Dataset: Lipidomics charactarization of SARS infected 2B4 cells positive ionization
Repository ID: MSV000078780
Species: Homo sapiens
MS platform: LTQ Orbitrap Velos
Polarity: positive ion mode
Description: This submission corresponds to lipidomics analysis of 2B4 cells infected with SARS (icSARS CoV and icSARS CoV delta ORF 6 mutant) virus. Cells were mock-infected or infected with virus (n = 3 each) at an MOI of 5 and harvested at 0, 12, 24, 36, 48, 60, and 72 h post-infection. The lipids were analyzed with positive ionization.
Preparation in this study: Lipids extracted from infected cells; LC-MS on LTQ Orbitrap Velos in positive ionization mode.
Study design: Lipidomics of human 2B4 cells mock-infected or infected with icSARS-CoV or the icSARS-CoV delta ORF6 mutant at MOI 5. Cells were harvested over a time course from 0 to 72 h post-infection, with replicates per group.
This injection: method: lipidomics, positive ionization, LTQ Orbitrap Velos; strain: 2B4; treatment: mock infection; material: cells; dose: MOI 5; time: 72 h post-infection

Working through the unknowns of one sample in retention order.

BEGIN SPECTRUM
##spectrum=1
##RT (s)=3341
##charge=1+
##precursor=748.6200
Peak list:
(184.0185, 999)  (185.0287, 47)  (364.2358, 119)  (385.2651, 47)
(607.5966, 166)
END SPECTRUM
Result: Ion formula probably C42H87NO7P+. This scan alone may not settle the call. Some main peaks are unassigned, so the spectrum may be mixed.

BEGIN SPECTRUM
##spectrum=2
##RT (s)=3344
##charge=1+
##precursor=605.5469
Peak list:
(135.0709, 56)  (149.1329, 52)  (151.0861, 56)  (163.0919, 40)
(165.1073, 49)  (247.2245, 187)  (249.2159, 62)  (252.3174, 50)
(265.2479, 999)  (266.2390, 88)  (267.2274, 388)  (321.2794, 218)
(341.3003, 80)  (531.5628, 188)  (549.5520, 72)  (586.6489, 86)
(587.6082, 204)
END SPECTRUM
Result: Ion formula probably C39H73O4+.

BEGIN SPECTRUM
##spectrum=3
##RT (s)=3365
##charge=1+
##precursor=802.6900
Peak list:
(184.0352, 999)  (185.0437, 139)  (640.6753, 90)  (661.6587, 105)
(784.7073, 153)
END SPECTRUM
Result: Ion formula probably C50H92NO6+. This scan alone may not settle the call. (p = 0.61)

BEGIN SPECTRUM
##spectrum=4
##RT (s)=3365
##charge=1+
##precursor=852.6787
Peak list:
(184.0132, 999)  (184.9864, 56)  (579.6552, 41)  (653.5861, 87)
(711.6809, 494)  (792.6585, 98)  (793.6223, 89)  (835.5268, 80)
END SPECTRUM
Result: Ion formula probably C50H95NO7P+. This scan alone may not settle the call. (p = 0.70)

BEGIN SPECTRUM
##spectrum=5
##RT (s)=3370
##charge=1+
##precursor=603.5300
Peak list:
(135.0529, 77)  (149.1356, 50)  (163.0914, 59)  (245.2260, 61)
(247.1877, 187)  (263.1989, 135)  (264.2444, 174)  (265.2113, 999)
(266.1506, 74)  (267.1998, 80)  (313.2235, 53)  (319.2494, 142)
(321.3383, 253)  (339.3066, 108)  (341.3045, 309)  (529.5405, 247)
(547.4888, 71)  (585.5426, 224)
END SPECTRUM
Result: Composition C39H71O4+; not identified further. This scan alone may not settle the call.

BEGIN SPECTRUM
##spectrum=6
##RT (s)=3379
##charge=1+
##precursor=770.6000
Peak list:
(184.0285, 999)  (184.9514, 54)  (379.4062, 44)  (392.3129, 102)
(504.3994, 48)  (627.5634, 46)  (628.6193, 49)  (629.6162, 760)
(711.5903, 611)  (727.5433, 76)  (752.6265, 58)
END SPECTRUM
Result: A weak lead: PC O-36:3, C44H84NO7P, [M+H]+. This scan alone may not settle the call. (p = 0.69)

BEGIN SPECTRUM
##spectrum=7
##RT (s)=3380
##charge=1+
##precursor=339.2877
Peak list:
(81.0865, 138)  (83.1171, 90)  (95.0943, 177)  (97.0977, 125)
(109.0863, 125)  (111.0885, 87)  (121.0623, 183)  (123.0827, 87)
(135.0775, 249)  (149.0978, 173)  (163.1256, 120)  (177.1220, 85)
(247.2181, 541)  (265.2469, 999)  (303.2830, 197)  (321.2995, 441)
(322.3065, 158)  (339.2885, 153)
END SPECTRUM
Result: Composition C21H39O3+; not identified further. This scan alone may not settle the call. Some main peaks are unassigned, so the spectrum may be mixed.

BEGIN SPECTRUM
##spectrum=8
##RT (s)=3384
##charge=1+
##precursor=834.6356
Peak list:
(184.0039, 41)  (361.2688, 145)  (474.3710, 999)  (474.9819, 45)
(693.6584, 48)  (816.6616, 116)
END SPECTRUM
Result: Composition C49H89NO7P+; not identified further. This scan alone may not settle the call.

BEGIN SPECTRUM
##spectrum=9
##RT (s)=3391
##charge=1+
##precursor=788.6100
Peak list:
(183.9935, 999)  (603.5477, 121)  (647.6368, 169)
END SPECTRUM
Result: Ion formula probably C44H87NO8P+. This scan alone may not settle the call. (p = 0.61)

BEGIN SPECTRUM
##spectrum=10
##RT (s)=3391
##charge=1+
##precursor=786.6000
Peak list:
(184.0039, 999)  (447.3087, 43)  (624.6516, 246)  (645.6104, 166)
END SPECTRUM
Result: Ion formula probably C44H85NO8P+. This scan alone may not settle the call.

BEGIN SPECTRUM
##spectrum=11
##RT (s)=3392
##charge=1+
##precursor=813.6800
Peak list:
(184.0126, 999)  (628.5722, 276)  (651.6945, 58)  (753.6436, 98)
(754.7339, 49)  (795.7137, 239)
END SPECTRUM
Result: Likely formula C47H93N2O6P ([M+H]+, ion C47H94N2O6P+). Likely class: Sphingolipids. This scan alone may not settle the call. (p = 0.77)

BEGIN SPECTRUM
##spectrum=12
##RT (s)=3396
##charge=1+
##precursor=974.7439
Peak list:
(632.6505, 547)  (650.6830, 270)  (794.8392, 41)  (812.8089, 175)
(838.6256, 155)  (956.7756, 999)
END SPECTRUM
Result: Ion formula probably C54H104NO13+. This scan alone may not settle the call. Some main peaks are unassigned, so the spectrum may be mixed.

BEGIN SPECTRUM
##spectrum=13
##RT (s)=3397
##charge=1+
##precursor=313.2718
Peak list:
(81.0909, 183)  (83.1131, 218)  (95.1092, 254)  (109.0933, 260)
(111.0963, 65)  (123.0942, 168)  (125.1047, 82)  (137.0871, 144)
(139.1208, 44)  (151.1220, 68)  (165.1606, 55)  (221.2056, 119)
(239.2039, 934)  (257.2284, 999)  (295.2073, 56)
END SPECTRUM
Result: Ion formula probably C19H37O3+. This scan alone may not settle the call. Some main peaks are unassigned, so the spectrum may be mixed.

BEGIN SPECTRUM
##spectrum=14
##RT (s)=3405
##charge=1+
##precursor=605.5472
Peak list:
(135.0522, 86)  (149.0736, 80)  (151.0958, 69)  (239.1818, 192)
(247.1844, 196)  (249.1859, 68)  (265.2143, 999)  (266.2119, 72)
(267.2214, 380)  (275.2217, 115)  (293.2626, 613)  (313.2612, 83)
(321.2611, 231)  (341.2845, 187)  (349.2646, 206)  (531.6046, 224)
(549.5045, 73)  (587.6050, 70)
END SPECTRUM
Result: Fragments: 265.2143 C17H29O2+, 151.0958 C6H15O4+. Ion formula probably C39H73O4+.

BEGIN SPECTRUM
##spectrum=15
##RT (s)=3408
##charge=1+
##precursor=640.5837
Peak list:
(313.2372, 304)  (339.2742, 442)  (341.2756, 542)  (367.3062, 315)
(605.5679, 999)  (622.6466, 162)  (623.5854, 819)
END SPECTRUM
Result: Ion formula probably C39H78NO5+.

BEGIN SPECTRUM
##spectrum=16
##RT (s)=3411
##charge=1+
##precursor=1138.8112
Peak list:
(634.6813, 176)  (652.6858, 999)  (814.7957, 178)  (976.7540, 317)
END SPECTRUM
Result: Ion formula probably C60H116NO18+. This scan alone may not settle the call. (p = 0.70)

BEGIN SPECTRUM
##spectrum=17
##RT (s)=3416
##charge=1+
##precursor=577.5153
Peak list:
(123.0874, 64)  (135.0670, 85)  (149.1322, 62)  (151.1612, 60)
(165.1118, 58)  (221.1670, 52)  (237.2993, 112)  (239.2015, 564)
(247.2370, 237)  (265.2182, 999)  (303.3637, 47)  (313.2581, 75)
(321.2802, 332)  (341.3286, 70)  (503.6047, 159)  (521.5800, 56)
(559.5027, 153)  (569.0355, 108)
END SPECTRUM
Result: Composition C37H69O4+; not identified further. This scan alone may not settle the call.

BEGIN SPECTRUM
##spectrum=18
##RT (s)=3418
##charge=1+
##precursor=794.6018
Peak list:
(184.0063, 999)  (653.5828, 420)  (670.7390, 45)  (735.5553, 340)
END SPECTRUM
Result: Ion formula probably C46H85NO7P+.

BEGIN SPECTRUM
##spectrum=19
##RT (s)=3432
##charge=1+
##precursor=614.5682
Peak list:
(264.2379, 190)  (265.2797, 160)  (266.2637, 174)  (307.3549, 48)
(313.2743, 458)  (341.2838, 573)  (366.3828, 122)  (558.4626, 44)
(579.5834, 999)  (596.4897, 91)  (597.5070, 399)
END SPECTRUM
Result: Ion formula probably C37H76NO5+.

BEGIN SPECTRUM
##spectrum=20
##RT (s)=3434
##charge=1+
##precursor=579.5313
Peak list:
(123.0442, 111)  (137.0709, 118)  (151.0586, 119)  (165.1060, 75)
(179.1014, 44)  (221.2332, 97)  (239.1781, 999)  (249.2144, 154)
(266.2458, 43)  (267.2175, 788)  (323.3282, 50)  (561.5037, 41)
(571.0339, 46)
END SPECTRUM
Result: Composition C37H71O4+; not identified further. This scan alone may not settle the call.

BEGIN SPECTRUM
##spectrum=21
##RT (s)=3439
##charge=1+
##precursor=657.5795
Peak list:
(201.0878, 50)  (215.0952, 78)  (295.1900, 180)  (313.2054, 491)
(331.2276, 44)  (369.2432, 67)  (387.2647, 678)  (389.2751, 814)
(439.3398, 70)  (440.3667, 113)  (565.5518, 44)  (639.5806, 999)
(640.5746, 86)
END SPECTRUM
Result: Composition C43H77O4+; not identified further. This scan alone may not settle the call. Some main peaks are unassigned, so the spectrum may be mixed.

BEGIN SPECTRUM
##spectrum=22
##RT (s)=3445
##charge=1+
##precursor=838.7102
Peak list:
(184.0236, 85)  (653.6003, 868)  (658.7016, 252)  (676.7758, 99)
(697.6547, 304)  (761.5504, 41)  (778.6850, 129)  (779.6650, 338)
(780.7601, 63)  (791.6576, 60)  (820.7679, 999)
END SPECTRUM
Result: Ion formula probably C50H96NO8+. This scan alone may not settle the call.

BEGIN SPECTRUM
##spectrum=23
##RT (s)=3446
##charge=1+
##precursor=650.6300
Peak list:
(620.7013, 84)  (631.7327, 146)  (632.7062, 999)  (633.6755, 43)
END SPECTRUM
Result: Likely inorganic or metal-containing ion. This scan alone may not settle the call. (p = 0.78)

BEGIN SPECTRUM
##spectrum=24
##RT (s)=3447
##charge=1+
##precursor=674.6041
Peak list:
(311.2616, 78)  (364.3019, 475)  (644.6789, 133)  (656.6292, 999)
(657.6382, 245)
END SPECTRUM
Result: Ion formula probably C43H80NO4+. Another ion of the same compound would help confirm this.

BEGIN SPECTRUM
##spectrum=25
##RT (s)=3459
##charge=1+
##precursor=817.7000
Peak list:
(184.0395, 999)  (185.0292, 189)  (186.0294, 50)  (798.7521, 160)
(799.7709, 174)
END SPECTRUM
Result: A weak lead: PE-Cer 45:1;O2, C47H95N2O6P, [M+H]+. What was isolated is the M+2 isotope of that ion. (p = 0.52)
